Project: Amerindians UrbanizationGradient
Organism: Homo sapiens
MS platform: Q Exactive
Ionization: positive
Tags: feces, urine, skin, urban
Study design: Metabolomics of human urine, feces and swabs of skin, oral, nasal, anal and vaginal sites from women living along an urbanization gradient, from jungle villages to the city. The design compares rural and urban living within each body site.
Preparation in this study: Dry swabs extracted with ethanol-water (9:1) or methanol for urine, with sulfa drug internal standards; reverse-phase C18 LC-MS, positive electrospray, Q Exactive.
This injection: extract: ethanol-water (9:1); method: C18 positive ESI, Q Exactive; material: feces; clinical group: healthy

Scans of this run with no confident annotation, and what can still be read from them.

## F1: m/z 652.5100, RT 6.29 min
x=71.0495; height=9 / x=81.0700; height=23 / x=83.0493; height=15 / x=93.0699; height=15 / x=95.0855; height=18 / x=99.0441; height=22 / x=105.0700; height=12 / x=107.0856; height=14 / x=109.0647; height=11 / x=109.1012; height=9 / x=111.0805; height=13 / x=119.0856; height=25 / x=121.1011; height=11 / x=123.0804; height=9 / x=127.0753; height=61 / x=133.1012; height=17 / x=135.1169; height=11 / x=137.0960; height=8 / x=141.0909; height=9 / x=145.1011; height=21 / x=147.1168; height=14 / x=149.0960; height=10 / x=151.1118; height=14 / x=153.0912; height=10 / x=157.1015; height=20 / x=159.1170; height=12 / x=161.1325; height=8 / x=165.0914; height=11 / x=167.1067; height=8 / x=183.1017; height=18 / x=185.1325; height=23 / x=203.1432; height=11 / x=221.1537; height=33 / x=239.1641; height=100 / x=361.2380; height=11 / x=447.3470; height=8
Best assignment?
Tentative composition C38H70NO7+. A better scan would help confirm this. (p = 0.67).
Assigned peaks: 447.3470: C28H47O4+; 239.1641: C14H23O3+; 221.1537: C14H21O2+; 203.1432: C14H19O+; 185.1325: C14H17+; 183.1017: C10H15O3+; 167.1067: C10H15O2+; 165.0914: C10H13O2+; 161.1325: C12H17+; 159.1170: C12H15+; 157.1015: C12H13+; 153.0912: C9H13O2+; 151.1118: C10H15O+; 149.0960: C10H13O+; 141.0909: C8H13O2+; 137.0960: C9H13O+; 127.0753: C7H11O2+; 119.0856: C9H11+; 111.0805: C7H11O+; 109.1012: C8H13+; 109.0647: C7H9O+; 107.0856: C8H11+; 105.0700: C8H9+; 99.0441: C5H7O2+; 95.0855: C7H11+; 93.0699: C7H9+; 83.0493: C5H7O+; 81.0700: C6H9+; 71.0495: C4H7O+

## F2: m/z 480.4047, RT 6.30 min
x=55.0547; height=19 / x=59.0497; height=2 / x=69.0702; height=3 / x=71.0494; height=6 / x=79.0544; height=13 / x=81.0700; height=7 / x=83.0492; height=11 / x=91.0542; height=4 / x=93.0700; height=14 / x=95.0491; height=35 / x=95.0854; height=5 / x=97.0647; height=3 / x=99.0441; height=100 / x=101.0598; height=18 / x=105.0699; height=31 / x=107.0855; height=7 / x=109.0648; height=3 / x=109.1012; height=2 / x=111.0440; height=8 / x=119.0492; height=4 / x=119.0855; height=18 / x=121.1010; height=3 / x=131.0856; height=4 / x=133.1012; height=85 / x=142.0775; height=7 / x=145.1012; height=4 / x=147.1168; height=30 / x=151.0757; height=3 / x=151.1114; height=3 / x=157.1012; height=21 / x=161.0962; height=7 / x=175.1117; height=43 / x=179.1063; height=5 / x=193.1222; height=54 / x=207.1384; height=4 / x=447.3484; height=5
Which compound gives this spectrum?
Likely formula C29H50O4 ([M+NH4]+, ion C29H54NO4+). A better scan would help confirm this. (p = 0.90).
Assigned peaks: 207.1384: C13H19O2+; 193.1222: C12H17O2+; 179.1063: C11H15O2+; 175.1117: C12H15O+; 161.0962: C11H13O+; 157.1012: C12H13+; 131.0856: C10H11+; 119.0855: C9H11+; 119.0492: C8H7O+; 111.0440: C6H7O2+; 107.0855: C8H11+; 105.0699: C8H9+; 101.0598: C5H9O2+; 99.0441: C5H7O2+; 95.0854: C7H11+; 95.0491: C6H7O+; 93.0700: C7H9+; 83.0492: C5H7O+; 81.0700: C6H9+; 79.0544: C6H7+; 71.0494: C4H7O+; 55.0547: C4H7+

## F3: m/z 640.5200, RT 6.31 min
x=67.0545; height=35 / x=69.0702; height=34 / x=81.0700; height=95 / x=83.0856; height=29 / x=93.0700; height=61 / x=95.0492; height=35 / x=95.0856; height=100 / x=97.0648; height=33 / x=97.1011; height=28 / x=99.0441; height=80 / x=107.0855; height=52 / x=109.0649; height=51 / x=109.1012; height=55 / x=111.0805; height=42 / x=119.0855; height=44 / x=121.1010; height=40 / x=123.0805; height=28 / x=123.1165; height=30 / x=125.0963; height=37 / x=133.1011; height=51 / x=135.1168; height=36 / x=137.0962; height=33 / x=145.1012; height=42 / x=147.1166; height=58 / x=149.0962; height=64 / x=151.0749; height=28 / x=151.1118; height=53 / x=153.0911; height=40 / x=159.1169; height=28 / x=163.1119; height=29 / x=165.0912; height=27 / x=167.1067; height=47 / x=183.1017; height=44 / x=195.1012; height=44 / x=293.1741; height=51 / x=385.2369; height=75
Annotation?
Low-mass fragments fit 159.1169 C12H15+, 123.1165 C9H15+, 119.0855 C9H11+, 109.1012 C8H13+, 107.0855 C8H11+, 97.1011 C7H13+, 95.0856 C7H11+, 93.0700 C7H9+, 83.0856 C6H11+, 81.0700 C6H9+, 69.0702 C5H9+, 67.0545 C5H7+.

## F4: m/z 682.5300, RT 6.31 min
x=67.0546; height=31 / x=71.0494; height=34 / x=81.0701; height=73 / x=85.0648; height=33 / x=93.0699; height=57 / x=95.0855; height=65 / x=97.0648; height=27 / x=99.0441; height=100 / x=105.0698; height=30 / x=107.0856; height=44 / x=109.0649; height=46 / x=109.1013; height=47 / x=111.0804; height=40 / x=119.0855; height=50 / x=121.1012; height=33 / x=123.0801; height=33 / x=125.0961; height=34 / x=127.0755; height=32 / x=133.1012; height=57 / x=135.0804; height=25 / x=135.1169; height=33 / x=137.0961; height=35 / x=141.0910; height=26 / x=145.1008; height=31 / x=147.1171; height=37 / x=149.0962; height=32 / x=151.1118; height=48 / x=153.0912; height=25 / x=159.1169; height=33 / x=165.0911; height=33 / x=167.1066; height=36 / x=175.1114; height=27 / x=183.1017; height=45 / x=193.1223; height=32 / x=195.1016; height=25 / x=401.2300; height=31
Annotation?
Low-mass fragments fit 159.1169 C12H15+, 119.0855 C9H11+, 109.1013 C8H13+, 107.0856 C8H11+, 105.0698 C8H9+, 95.0855 C7H11+, 93.0699 C7H9+, 81.0701 C6H9+, 67.0546 C5H7+.

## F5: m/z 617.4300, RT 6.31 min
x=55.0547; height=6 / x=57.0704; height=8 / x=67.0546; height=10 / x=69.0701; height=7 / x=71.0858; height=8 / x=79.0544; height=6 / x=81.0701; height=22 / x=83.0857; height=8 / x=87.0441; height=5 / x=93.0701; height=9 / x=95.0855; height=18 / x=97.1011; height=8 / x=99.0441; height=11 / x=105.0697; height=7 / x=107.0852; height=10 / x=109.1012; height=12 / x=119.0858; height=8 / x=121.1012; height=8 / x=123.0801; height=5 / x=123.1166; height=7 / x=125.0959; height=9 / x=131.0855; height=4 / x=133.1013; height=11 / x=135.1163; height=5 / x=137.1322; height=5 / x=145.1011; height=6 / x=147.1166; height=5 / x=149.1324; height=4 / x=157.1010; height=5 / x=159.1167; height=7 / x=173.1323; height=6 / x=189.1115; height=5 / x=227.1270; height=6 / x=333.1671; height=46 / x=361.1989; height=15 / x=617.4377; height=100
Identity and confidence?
Low-mass fragments fit 173.1323 C13H17+, 159.1167 C12H15+, 157.1010 C12H13+, 149.1324 C11H17+, 137.1322 C10H17+, 131.0855 C10H11+, 123.1166 C9H15+, 119.0858 C9H11+, 109.1012 C8H13+, 107.0852 C8H11+, 105.0697 C8H9+, 97.1011 C7H13+, 95.0855 C7H11+, 93.0701 C7H9+, 87.0441 C4H7O2+, 83.0857 C6H11+, 81.0701 C6H9+, 79.0544 C6H7+, 71.0858 C5H11+, 69.0701 C5H9+, 67.0546 C5H7+, 57.0704 C4H9+, 55.0547 C4H7+.

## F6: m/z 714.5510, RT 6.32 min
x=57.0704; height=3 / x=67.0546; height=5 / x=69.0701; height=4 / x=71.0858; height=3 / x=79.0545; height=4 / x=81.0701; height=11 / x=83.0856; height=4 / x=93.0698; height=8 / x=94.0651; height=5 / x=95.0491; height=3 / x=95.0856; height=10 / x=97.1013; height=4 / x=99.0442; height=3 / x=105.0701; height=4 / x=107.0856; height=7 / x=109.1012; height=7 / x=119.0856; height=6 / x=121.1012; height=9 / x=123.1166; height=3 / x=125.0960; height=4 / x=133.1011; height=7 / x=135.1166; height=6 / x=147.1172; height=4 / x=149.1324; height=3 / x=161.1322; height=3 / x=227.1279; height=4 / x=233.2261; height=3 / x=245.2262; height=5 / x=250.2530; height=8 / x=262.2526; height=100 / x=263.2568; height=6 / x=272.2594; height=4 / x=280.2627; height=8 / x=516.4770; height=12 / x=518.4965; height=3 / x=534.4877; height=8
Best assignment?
A weak lead: HexCer 34:2;O3, C40H75NO9, [M+H]+. (p = 0.61).
Assigned peaks: 534.4877: C34H64NO3+; 516.4770: C34H62NO2+; 280.2627: C18H34NO+; 262.2526: C18H32N+; 250.2530: C17H32N+; 245.2262: C18H29+; 227.1279: C12H19O4+; 119.0856: C9H11+; 109.1012: C8H13+; 107.0856: C8H11+; 105.0701: C8H9+; 97.1013: C7H13+; 95.0856: C7H11+; 94.0651: C6H8N+; 93.0698: C7H9+; 83.0856: C6H11+; 81.0701: C6H9+; 79.0545: C6H7+; 67.0546: C5H7+

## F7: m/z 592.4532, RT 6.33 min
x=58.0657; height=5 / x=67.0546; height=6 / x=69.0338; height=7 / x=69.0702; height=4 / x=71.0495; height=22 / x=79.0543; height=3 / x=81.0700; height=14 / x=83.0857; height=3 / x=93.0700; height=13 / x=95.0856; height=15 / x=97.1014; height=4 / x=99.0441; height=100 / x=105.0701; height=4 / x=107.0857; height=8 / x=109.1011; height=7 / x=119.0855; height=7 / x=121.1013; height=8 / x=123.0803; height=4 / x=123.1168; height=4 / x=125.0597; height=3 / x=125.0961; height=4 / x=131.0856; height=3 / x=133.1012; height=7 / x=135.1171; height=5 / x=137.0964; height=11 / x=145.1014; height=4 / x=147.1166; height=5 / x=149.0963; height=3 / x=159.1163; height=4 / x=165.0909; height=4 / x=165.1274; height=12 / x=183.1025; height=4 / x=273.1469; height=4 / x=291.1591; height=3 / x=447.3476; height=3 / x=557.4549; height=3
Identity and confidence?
Low-mass fragments fit 119.0855 C9H11+, 109.1011 C8H13+, 107.0857 C8H11+, 95.0856 C7H11+, 93.0700 C7H9+, 81.0700 C6H9+, 71.0495 C4H7O+, 69.0338 C4H5O+, 67.0546 C5H7+. Candidate ion formulas, none certain: C35H62NO6+ (score 0.23, explains 100%).

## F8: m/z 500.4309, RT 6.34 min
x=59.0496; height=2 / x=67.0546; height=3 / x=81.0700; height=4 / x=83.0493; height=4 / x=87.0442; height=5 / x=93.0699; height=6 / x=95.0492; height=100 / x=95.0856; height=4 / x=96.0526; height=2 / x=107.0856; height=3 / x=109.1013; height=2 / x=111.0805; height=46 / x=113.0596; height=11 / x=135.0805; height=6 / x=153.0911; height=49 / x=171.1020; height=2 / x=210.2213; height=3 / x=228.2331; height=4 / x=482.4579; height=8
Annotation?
Candidate ion formulas, none certain: C29H58NO5+ (score 0.74, explains 90%). Assuming C29H58NO5+: peaks explained: 228.2331 C14H30NO+, 153.0911 C9H13O2+, 135.0805 C9H11O+, 113.0596 C6H9O2+, 111.0805 C7H11O+, 95.0492 C6H7O+, 93.0699 C7H9+, 87.0442 C4H7O2+, 83.0493 C5H7O+, 81.0700 C6H9+.

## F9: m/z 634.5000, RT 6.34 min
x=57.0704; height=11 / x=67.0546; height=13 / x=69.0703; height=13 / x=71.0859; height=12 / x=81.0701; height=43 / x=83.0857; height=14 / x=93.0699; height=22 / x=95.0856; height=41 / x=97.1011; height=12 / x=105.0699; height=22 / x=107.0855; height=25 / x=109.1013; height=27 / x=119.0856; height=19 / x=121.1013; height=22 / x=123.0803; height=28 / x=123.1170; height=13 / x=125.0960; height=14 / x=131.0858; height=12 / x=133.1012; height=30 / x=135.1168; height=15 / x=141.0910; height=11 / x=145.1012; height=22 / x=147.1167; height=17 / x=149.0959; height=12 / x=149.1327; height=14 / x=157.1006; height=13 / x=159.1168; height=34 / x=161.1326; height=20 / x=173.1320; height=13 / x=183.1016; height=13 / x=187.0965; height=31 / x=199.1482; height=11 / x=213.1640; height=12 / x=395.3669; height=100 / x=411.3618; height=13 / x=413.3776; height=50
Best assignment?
Low-mass fragments fit 173.1320 C13H17+, 161.1326 C12H17+, 159.1168 C12H15+, 157.1006 C12H13+, 149.1327 C11H17+, 131.0858 C10H11+, 123.1170 C9H15+, 119.0856 C9H11+, 109.1013 C8H13+, 107.0855 C8H11+, 105.0699 C8H9+, 97.1011 C7H13+, 95.0856 C7H11+, 93.0699 C7H9+, 83.0857 C6H11+, 81.0701 C6H9+, 71.0859 C5H11+, 69.0703 C5H9+, 67.0546 C5H7+, 57.0704 C4H9+. Candidate ion formulas, none certain: C38H68NO6+ (score 0.20, explains 100%).

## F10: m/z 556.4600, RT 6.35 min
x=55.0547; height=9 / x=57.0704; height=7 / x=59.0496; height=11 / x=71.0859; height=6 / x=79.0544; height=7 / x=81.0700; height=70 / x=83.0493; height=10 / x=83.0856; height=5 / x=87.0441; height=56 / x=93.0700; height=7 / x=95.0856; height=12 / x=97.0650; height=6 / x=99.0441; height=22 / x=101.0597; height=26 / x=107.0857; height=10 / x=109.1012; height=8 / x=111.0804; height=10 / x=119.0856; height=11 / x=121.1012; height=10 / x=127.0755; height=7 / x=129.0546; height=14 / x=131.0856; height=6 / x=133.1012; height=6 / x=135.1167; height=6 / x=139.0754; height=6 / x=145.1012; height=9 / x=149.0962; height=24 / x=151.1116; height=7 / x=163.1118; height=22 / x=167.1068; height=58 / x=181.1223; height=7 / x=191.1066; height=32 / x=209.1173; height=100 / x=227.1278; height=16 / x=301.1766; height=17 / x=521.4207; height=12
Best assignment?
Likely formula C32H58O6 ([M+NH4]+, ion C32H62NO6+). (p = 0.84).
Assigned peaks: 521.4207: C32H57O5+ loss of H2O + NH3; 227.1278: C12H19O4+; 209.1173: C12H17O3+; 191.1066: C12H15O2+; 181.1223: C11H17O2+; 167.1068: C10H15O2+; 163.1118: C11H15O+; 151.1116: C10H15O+; 149.0962: C10H13O+; 139.0754: C8H11O2+; 131.0856: C10H11+; 129.0546: C6H9O3+; 127.0755: C7H11O2+; 119.0856: C9H11+; 111.0804: C7H11O+; 109.1012: C8H13+; 107.0857: C8H11+; 101.0597: C5H9O2+; 99.0441: C5H7O2+; 97.0650: C6H9O+; 95.0856: C7H11+; 93.0700: C7H9+; 87.0441: C4H7O2+; 83.0856: C6H11+; 83.0493: C5H7O+; 81.0700: C6H9+; 79.0544: C6H7+; 71.0859: C5H11+; 59.0496: C3H7O+; 57.0704: C4H9+; 55.0547: C4H7+

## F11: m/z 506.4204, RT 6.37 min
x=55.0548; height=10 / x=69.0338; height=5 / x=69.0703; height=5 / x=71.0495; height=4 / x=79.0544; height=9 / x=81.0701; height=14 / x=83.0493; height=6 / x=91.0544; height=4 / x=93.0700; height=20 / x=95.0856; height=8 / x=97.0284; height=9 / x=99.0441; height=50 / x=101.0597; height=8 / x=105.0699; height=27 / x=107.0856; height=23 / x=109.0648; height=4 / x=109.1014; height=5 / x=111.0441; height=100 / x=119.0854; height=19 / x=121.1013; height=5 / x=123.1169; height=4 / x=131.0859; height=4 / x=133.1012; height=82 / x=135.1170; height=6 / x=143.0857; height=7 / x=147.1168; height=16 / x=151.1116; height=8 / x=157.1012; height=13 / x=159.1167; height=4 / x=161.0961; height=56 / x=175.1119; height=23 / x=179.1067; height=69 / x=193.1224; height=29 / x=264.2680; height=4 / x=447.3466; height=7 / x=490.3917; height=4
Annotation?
Tentative composition C31H56NO4+. (p = 0.77).
Assigned peaks: 490.3917: C30H52NO4+ loss of CH4; 447.3466: C28H47O4+ loss of C3H9N; 193.1224: C12H17O2+; 179.1067: C11H15O2+; 175.1119: C12H15O+; 161.0961: C11H13O+; 157.1012: C12H13+; 151.1116: C10H15O+; 143.0857: C11H11+; 119.0854: C9H11+; 111.0441: C6H7O2+; 109.1014: C8H13+; 109.0648: C7H9O+; 107.0856: C8H11+; 105.0699: C8H9+; 101.0597: C5H9O2+; 99.0441: C5H7O2+; 97.0284: C5H5O2+; 95.0856: C7H11+; 93.0700: C7H9+; 91.0544: C7H7+; 83.0493: C5H7O+; 81.0701: C6H9+; 79.0544: C6H7+; 69.0703: C5H9+; 69.0338: C4H5O+; 55.0548: C4H7+

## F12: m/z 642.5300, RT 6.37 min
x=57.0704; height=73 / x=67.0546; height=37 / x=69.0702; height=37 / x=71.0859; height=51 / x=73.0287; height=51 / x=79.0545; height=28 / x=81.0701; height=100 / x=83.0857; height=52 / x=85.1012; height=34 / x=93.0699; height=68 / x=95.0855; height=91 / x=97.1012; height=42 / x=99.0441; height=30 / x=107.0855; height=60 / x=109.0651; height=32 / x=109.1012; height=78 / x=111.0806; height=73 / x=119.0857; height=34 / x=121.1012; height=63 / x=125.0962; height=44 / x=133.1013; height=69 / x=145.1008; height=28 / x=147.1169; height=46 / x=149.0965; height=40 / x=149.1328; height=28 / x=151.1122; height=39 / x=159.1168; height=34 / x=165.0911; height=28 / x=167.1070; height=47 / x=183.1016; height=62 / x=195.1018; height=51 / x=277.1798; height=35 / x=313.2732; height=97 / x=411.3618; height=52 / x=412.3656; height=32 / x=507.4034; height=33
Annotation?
Tentative composition C37H72NO7+.
Assigned peaks: 313.2732: C19H37O3+; 277.1798: C17H25O3+; 195.1018: C11H15O3+; 183.1016: C10H15O3+; 167.1070: C10H15O2+; 165.0911: C10H13O2+; 159.1168: C12H15+; 151.1122: C10H15O+; 149.1328: C11H17+; 149.0965: C10H13O+; 119.0857: C9H11+; 111.0806: C7H11O+; 109.1012: C8H13+; 109.0651: C7H9O+; 107.0855: C8H11+; 99.0441: C5H7O2+; 97.1012: C7H13+; 95.0855: C7H11+; 93.0699: C7H9+; 85.1012: C6H13+; 83.0857: C6H11+; 81.0701: C6H9+; 79.0545: C6H7+; 73.0287: C3H5O2+; 71.0859: C5H11+; 69.0702: C5H9+; 67.0546: C5H7+; 57.0704: C4H9+

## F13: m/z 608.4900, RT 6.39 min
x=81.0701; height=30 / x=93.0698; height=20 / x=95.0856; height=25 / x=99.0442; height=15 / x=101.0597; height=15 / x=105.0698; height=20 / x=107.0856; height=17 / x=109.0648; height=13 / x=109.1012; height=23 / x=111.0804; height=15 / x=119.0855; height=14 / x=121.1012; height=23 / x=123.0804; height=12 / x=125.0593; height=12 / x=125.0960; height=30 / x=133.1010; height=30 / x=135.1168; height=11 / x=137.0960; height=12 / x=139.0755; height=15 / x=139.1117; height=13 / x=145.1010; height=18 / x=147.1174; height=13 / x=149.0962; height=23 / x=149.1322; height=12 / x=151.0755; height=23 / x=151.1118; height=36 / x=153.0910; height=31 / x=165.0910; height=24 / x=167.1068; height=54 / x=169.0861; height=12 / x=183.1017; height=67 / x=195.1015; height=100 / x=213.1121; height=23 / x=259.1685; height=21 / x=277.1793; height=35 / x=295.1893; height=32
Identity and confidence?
Low-mass fragments fit 149.1322 C11H17+, 119.0855 C9H11+, 109.1012 C8H13+, 107.0856 C8H11+, 105.0698 C8H9+, 95.0856 C7H11+, 93.0698 C7H9+, 81.0701 C6H9+. Candidate ion formulas, none certain: C36H66NO6+ (score 0.46, explains 100%).

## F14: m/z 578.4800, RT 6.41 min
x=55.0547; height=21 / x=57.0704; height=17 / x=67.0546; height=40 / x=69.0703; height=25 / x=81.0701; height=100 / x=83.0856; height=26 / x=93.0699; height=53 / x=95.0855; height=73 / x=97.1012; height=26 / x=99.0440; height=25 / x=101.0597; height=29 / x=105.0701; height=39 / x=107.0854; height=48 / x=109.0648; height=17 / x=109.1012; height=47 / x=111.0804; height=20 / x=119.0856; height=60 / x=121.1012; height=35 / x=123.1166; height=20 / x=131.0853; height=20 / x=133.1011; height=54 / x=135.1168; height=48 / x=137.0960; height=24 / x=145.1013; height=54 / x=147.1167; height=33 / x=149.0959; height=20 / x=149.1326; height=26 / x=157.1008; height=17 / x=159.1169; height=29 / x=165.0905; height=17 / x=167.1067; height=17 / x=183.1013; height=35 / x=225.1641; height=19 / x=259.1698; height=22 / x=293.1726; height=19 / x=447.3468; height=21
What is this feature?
Low-mass fragments fit 159.1169 C12H15+, 157.1008 C12H13+, 149.1326 C11H17+, 131.0853 C10H11+, 123.1166 C9H15+, 119.0856 C9H11+, 109.1012 C8H13+, 107.0854 C8H11+, 105.0701 C8H9+, 97.1012 C7H13+, 95.0855 C7H11+, 93.0699 C7H9+, 83.0856 C6H11+, 81.0701 C6H9+, 69.0703 C5H9+, 67.0546 C5H7+, 57.0704 C4H9+, 55.0547 C4H7+. Candidate ion formulas, none certain: C35H64NO5+ (score 0.34, explains 100%).

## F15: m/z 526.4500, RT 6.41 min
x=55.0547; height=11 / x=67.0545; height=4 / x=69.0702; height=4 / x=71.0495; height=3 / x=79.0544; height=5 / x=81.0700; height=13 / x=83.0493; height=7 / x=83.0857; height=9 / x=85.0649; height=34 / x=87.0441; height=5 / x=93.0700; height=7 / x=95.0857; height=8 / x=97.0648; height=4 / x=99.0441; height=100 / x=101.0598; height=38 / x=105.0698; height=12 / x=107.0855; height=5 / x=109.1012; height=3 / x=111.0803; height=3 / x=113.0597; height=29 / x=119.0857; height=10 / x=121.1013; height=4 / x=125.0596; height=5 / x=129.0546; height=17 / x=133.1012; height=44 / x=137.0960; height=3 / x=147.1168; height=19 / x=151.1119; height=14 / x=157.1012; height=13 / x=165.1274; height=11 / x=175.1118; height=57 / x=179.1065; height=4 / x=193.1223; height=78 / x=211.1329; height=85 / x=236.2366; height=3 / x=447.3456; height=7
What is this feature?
Low-mass fragments fit 157.1012 C12H13+, 119.0857 C9H11+, 105.0698 C8H9+, 95.0857 C7H11+, 93.0700 C7H9+, 83.0857 C6H11+, 81.0700 C6H9+, 79.0544 C6H7+, 55.0547 C4H7+.

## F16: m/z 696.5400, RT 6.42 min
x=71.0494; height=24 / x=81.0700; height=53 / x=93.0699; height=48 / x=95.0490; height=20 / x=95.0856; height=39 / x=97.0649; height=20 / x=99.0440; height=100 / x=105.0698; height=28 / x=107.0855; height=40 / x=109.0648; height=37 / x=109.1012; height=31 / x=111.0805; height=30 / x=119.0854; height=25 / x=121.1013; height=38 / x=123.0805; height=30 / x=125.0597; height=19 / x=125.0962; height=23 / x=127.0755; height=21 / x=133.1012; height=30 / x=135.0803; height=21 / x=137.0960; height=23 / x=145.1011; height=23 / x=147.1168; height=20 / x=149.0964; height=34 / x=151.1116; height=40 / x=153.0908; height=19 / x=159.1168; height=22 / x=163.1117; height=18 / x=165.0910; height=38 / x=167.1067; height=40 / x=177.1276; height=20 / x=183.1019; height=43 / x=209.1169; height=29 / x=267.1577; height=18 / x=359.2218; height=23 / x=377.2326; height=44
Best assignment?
Tentative composition C40H74NO8+. A better scan would help confirm this. (p = 0.63).
Assigned peaks: 377.2326: C22H33O5+; 359.2218: C22H31O4+; 267.1577: C15H23O4+; 209.1169: C12H17O3+; 183.1019: C10H15O3+; 177.1276: C12H17O+; 167.1067: C10H15O2+; 165.0910: C10H13O2+; 163.1117: C11H15O+; 159.1168: C12H15+; 153.0908: C9H13O2+; 151.1116: C10H15O+; 149.0964: C10H13O+; 137.0960: C9H13O+; 135.0803: C9H11O+; 127.0755: C7H11O2+; 125.0597: C7H9O2+; 119.0854: C9H11+; 111.0805: C7H11O+; 109.1012: C8H13+; 109.0648: C7H9O+; 107.0855: C8H11+; 105.0698: C8H9+; 99.0440: C5H7O2+; 97.0649: C6H9O+; 95.0856: C7H11+; 95.0490: C6H7O+; 93.0699: C7H9+; 81.0700: C6H9+; 71.0494: C4H7O+
